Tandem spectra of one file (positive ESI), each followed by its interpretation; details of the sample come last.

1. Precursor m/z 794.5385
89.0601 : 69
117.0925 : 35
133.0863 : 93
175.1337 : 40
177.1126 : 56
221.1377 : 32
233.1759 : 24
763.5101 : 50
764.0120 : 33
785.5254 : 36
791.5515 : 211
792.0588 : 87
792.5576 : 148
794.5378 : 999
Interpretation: Formula: undetermined. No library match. Observed at 7.9 min.

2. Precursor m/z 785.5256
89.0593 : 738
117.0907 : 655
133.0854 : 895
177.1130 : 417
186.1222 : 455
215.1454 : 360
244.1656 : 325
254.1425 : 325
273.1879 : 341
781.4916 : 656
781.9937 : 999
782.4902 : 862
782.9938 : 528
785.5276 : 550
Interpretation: Fragments with one fitting formula: 133.0854 C6H13O3+, 117.0907 C6H13O2+, 89.0593 C4H9O2+. Formula: undetermined. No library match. Observed at 7.9 min.

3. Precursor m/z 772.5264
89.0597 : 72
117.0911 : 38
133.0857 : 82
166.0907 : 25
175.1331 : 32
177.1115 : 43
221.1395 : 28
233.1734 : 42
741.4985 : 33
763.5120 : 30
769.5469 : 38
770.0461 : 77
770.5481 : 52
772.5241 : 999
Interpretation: Fragments with one fitting formula: 133.0857 C6H13O3+, 117.0911 C6H13O2+, 89.0597 C4H9O2+. Formula: undetermined. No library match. Observed at 7.9 min.

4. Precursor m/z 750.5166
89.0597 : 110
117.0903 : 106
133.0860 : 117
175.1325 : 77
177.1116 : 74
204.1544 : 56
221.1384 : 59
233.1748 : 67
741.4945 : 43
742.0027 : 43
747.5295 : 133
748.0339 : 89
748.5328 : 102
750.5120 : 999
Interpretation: Fragments with one fitting formula: 133.0860 C6H13O3+, 117.0903 C6H13O2+, 89.0597 C4H9O2+. Formula: undetermined. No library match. Observed at 7.9 min.

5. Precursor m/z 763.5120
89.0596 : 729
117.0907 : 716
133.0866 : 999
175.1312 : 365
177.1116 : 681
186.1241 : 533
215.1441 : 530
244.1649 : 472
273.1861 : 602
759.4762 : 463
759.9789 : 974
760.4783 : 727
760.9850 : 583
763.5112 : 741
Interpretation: Fragments with one fitting formula: 117.0907 C6H13O2+, 89.0596 C4H9O2+. Formula: undetermined. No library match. Observed at 7.9 min.

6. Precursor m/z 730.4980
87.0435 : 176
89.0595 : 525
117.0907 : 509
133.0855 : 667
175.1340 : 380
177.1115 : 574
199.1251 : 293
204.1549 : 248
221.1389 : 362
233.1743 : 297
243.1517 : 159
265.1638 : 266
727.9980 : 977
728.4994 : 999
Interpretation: Fragments with one fitting formula: 133.0855 C6H13O3+, 117.0907 C6H13O2+, 89.0595 C4H9O2+, 87.0435 C4H7O2+. Formula: undetermined. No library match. Observed at 7.9 min.

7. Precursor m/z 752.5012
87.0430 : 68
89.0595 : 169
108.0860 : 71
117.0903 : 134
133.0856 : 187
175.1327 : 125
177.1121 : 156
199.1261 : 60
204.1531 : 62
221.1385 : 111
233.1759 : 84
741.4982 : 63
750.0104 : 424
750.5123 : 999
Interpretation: Fragments with one fitting formula: 133.0856 C6H13O3+, 117.0903 C6H13O2+, 89.0595 C4H9O2+. Formula: undetermined. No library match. Observed at 7.9 min.

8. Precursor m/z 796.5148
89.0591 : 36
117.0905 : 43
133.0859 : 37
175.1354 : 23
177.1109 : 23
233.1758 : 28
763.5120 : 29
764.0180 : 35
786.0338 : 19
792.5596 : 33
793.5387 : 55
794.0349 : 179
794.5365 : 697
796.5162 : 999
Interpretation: Fragments with one fitting formula: 133.0859 C6H13O3+, 117.0905 C6H13O2+, 89.0591 C4H9O2+. Formula: undetermined. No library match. Observed at 7.9 min.
